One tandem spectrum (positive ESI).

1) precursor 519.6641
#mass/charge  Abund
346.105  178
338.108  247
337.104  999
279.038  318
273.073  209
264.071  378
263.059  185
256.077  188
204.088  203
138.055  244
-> Small ions: 138.055 C7H8NO2+. No formula scored well. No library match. Retention time: 0.2 min.

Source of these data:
Organism: Homo sapiens
Instrument: maXis
Preparation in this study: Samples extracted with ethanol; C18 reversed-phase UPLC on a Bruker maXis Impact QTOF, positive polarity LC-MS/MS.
Clinical group: healthy late preterm infant
Method: C18 RP-UPLC maXis Impact positive mode
Material: feces
